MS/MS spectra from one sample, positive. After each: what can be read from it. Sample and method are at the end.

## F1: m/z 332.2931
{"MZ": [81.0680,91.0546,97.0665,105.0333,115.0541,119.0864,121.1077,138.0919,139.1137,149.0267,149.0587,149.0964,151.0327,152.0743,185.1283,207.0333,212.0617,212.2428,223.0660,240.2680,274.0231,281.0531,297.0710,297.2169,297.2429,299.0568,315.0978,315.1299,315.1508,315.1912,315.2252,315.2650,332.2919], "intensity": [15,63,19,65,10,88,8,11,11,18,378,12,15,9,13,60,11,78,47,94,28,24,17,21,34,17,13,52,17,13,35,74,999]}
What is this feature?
Fragments with one fitting formula: 119.0864 C9H11+, 91.0546 C7H7+. Commonly read as 91.0546 (benzyl or tropylium), though other structures fit. Retention 223 s.

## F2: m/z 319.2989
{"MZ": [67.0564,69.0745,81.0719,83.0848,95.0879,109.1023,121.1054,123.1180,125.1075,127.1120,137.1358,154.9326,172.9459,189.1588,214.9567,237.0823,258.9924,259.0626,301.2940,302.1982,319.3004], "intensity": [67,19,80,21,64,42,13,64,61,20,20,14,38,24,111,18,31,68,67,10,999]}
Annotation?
Ion formula probably C22H39O+. Another ion of the same compound would help confirm this. Retention 237 s.

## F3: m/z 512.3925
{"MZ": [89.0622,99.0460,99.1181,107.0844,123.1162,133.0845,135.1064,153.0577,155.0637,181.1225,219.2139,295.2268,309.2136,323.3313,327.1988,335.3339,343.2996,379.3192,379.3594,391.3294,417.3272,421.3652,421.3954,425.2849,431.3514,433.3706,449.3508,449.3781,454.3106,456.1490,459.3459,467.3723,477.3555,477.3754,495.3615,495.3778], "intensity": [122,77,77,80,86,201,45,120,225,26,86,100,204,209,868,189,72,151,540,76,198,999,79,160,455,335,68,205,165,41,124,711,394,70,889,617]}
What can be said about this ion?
Ion formula C29H54NO6+; adduct and structure open. This scan alone may not settle the call. Retention 238 s.

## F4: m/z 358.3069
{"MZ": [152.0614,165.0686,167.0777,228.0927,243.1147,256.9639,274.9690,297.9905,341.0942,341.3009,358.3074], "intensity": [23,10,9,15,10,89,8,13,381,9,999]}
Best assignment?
Ion formula C22H41NNaO+; adduct and structure open. Another ion of the same compound would help confirm this. Retention 235 s.

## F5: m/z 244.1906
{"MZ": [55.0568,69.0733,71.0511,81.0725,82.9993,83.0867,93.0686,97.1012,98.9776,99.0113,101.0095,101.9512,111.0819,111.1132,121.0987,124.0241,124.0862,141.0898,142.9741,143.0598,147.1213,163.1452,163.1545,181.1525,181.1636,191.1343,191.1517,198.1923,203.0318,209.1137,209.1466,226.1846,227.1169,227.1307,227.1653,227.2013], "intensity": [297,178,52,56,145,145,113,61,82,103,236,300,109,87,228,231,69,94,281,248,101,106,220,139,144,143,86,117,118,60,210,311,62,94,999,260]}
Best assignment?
Losses from the precursor: NH3 to 227.1653. Fragments with one fitting formula: 97.1012 C7H13+, 83.0867 C6H11+. Retention 204 s.

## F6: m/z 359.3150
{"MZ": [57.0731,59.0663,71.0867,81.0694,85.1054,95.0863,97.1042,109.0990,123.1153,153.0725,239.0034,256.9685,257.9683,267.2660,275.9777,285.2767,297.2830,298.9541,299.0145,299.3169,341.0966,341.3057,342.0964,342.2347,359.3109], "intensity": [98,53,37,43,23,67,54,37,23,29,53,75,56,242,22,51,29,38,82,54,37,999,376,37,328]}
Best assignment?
Tentatively the lipid MG 18:0 (C21H42O4, [M+H]+). This scan alone may not settle the call. Retention 228 s.
Peak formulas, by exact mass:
81.0694 C6H9+
95.0863 C7H11+
341.3057 C21H41O3+ loss of H2O

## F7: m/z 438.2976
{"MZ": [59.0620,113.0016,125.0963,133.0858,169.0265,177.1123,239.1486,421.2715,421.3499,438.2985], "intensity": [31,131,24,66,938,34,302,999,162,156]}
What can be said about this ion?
Losses from the precursor: NH3 to 421.2715. Ranked ion formulas (unconfirmed): C21H45NO6P+ 0.54. Assuming C21H45NO6P+: assigned ions: 421.2715 C21H42O6P+, 169.0265 C4H10O5P+. Retention 206 s.

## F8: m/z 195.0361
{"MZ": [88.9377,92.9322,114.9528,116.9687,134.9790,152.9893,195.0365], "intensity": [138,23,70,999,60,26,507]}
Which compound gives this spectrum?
Reads as inorganic or metal-containing ion. Retention 215 s.

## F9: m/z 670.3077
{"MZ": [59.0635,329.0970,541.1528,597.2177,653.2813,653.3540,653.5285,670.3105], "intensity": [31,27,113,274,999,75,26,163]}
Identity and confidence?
Ranked ion formulas (unconfirmed): C32H48NO14+ 0.10. Retention 231 s.

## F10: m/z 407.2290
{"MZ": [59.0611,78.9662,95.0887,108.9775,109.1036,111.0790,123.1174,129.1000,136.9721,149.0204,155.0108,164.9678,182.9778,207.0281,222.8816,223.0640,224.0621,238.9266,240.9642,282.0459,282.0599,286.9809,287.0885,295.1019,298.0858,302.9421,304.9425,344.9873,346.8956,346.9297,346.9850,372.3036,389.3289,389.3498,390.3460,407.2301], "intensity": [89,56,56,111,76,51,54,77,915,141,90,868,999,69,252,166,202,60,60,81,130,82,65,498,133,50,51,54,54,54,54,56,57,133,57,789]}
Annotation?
Fragments with one fitting formula: 123.1174 C9H15+, 59.0611 C2H7N2+. Retention 244 s.

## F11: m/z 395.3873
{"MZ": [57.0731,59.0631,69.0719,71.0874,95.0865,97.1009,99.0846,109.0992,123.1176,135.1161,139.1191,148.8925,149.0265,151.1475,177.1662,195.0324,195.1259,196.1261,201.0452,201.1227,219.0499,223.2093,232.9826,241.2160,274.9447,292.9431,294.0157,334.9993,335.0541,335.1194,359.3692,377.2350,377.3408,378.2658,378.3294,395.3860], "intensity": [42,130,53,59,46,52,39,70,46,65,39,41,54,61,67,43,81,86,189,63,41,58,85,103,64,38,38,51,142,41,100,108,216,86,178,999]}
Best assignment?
Losses from the precursor: 2 H2O to 359.3692. Fragments with one fitting formula: 123.1176 C9H15+, 97.1009 C7H13+, 95.0865 C7H11+. Retention 230 s.

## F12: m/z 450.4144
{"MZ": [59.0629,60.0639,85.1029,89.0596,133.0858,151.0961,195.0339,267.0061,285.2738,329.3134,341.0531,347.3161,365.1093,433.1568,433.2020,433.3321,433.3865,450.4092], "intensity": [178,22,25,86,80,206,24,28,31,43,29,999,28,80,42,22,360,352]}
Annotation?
Ion C25H56NO5+, likely [M+NH4]+ of C25H52O5; structure open. This scan alone may not settle the call. Retention 234 s.
Peak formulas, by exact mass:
151.0961 C6H15O4+
347.3161 C20H43O4+

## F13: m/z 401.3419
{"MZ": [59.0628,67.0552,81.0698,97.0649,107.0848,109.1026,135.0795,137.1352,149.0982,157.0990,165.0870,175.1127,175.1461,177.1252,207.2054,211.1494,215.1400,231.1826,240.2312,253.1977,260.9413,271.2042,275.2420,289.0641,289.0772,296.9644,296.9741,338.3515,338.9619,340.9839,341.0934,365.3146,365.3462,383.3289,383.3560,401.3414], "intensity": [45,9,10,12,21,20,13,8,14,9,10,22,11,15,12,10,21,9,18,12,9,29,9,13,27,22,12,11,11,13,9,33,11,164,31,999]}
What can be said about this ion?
Ion formula probably C27H45O2+. Retention 232 s.

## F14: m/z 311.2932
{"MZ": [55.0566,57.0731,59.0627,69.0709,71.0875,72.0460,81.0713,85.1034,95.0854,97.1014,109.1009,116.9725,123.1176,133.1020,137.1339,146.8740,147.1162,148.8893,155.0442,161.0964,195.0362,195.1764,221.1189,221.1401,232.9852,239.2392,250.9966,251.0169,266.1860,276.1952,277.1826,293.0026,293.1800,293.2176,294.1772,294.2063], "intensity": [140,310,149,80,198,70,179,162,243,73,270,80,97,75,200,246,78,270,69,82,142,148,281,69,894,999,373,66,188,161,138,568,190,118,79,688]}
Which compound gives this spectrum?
Fragments with one fitting formula: 123.1176 C9H15+, 109.1009 C8H13+, 97.1014 C7H13+, 95.0854 C7H11+, 69.0709 C5H9+. Retention 241 s.

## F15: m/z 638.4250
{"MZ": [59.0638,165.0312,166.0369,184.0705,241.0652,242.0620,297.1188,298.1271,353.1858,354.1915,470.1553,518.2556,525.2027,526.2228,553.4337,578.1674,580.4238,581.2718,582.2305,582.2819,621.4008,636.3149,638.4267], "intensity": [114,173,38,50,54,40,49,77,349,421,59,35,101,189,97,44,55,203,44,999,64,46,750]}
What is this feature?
Ion formula probably C35H60NO9+. This scan alone may not settle the call. Retention 208 s.

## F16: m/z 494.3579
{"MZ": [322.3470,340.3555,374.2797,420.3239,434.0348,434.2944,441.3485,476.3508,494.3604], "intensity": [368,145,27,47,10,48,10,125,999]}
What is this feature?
Probably LPE O-20:1, C25H52NO6P, as [M+H]+. Retention 235 s.
Peak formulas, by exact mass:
322.3470 C22H44N+
420.3239 C22H47NO4P+ loss of C3H6O2
476.3508 C25H51NO5P+ loss of H2O
494.3604 C25H53NO6P+ precursor

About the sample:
Sample origin: Homo sapiens
Material: fasted plasma
Method: positive mode QTOF
Clinical group: bipolar disorder (type I)
Dataset: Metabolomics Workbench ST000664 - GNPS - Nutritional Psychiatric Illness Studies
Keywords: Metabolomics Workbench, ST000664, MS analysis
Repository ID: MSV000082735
